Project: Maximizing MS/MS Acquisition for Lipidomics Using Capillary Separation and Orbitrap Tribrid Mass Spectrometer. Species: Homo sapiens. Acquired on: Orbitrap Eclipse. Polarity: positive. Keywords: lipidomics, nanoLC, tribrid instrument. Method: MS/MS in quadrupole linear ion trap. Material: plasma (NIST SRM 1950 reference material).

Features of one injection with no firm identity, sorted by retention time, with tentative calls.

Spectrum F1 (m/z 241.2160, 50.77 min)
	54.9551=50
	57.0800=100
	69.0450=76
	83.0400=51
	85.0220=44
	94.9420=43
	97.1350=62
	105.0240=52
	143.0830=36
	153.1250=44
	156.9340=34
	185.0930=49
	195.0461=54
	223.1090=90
No formula scored well. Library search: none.

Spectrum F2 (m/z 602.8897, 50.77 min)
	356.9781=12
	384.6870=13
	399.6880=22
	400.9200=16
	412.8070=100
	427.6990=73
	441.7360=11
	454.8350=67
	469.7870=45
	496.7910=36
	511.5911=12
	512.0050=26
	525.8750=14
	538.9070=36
Likely inorganic or metal-containing ion. Confidence 0.65.

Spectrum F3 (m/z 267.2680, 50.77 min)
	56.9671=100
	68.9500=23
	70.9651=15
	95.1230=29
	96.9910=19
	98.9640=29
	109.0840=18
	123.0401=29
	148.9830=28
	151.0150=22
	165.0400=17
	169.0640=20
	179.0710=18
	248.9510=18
No formula scored well. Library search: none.

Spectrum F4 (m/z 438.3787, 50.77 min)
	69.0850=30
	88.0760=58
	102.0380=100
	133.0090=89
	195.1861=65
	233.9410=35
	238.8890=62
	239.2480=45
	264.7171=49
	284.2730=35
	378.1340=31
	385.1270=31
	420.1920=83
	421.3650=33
No formula scored well. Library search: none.

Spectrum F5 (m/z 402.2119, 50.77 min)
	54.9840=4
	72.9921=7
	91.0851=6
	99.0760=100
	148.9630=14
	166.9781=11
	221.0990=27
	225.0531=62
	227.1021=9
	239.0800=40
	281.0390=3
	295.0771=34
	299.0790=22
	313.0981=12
Likely siloxane background ion. A better scan would help confirm this. Confidence 0.93.

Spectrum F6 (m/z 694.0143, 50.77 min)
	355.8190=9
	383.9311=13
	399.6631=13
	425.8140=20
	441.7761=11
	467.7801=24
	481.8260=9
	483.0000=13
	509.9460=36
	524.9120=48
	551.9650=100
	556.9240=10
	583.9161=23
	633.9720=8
Likely inorganic or metal-containing ion. Confidence 0.65.

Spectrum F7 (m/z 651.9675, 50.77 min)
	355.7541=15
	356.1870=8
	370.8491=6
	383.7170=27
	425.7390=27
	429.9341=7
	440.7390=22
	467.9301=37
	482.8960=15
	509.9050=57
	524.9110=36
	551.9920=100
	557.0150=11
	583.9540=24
Likely inorganic or metal-containing ion. Confidence 0.65.

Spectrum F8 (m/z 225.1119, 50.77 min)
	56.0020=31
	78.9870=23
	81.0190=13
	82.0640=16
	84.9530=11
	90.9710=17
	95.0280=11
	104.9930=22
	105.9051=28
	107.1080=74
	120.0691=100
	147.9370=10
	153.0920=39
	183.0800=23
Ion formula C12H17O4+; adduct and structure open. A better scan would help confirm this. Some main peaks are unassigned, so the spectrum may be mixed.

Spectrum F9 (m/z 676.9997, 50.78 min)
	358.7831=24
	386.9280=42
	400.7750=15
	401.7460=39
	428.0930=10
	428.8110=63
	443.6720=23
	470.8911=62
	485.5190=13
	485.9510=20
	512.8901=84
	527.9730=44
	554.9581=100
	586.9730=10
Likely inorganic or metal-containing ion. Confidence 0.65.

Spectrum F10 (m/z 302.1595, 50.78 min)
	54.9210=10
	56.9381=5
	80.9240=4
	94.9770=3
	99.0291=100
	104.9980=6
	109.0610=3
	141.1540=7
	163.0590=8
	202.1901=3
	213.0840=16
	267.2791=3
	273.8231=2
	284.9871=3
Ion formula C14H24NO6+; adduct and structure open. A better scan would help confirm this.

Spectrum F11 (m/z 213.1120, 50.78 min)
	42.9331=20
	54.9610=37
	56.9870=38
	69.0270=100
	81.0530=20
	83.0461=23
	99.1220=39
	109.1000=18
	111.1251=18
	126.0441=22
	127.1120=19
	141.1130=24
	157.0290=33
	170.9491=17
Mass differences fit C3H2O3 to 127.1120. No formula scored well. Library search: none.

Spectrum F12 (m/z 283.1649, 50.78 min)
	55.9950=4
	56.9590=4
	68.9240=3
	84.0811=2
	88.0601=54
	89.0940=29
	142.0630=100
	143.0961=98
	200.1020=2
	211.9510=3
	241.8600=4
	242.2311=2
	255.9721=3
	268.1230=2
Best ion formula, uncertain: C14H23N2O4+. A better scan would help confirm this.

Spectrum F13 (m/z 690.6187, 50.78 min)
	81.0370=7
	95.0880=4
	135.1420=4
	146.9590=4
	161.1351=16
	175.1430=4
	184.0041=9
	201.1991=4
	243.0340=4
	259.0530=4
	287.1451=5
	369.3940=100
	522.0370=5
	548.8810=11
Best ion formula, uncertain: C47H80NO2+. Confidence 0.57.

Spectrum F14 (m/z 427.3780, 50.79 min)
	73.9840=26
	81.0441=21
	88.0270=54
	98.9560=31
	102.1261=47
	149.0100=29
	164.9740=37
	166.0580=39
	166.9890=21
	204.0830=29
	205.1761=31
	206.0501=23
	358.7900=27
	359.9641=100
Ion formula C26H51O4+; adduct and structure open. A better scan would help confirm this. Some main peaks are unassigned, so the spectrum may be mixed.

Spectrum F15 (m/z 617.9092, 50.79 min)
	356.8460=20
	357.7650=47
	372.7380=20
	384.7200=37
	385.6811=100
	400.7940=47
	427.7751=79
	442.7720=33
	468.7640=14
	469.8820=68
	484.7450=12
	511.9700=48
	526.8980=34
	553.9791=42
Likely inorganic or metal-containing ion. Confidence 0.65.

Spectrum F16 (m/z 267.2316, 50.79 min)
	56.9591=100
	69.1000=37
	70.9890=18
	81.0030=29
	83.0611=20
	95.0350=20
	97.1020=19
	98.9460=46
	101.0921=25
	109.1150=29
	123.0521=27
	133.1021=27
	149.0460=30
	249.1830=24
Best ion formula, uncertain: C17H31O2+. Some main peaks are unassigned, so the spectrum may be mixed.

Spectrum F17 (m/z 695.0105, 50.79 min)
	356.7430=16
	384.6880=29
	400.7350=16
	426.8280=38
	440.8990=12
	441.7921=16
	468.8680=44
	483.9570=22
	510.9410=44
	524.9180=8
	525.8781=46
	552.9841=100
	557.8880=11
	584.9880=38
Likely inorganic or metal-containing ion. Confidence 0.65.

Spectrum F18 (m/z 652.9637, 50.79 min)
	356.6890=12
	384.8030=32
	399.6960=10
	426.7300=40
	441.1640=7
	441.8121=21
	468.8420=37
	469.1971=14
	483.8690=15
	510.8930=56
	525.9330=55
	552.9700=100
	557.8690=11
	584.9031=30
Likely inorganic or metal-containing ion. Confidence 0.65.

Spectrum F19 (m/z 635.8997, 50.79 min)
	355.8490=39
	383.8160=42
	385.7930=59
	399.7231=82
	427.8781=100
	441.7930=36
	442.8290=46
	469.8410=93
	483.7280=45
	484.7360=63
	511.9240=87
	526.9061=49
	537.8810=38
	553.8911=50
Likely inorganic or metal-containing ion. Confidence 0.65.

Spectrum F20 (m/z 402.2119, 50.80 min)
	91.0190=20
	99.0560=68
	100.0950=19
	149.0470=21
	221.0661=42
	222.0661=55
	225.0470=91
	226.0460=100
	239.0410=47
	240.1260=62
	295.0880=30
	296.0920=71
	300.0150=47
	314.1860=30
Likely siloxane background ion. A better scan would help confirm this. Confidence 0.93.

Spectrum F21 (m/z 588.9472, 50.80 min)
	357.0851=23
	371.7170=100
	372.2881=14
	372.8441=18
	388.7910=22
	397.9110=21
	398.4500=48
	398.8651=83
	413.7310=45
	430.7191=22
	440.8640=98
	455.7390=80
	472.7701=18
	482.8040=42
Likely inorganic or metal-containing ion. Confidence 0.65.

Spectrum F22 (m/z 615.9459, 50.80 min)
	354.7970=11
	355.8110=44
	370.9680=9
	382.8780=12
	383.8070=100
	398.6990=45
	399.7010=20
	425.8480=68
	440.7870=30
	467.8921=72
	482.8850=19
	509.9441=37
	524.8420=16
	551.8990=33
Likely inorganic or metal-containing ion. Confidence 0.65.

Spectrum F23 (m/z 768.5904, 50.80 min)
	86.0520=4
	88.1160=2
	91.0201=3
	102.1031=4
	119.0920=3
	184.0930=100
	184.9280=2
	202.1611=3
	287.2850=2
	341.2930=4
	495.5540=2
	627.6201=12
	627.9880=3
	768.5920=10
Best ion formula, uncertain: C44H83NO7P+.

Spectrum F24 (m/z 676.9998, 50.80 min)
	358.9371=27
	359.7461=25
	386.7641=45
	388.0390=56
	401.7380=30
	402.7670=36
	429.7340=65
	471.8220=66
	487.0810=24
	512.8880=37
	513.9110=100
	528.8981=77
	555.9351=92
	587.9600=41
Likely inorganic or metal-containing ion. Confidence 0.65.

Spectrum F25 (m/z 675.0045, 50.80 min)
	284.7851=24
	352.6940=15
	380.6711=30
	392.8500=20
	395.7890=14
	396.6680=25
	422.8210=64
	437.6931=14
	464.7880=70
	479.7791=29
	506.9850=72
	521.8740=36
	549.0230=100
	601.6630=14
Likely inorganic or metal-containing ion. Confidence 0.65.

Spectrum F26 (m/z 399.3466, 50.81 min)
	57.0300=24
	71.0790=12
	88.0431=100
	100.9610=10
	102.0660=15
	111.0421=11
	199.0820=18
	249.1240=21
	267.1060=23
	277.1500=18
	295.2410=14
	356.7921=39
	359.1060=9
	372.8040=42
Best ion formula, uncertain: C24H47O4+. Some main peaks are unassigned, so the spectrum may be mixed.

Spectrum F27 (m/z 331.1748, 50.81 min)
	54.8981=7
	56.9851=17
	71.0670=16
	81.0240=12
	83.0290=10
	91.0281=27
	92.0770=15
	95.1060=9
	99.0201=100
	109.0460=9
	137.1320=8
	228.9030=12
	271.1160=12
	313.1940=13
No formula scored well. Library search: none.

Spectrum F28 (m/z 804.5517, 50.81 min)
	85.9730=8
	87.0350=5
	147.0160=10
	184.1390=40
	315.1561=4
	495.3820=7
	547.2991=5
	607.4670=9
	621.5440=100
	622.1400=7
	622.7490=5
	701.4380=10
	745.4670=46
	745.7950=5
Best ion formula, uncertain: C44H80NNaO8P+. Confidence 0.57.
Fragment ions: 621.5440 C39H73O5+; 495.3820 C33H51O3+

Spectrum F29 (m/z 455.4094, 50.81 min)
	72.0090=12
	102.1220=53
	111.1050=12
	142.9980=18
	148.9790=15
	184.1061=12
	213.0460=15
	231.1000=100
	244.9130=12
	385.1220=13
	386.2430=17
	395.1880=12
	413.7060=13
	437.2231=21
Best ion formula, uncertain: C28H55O4+.
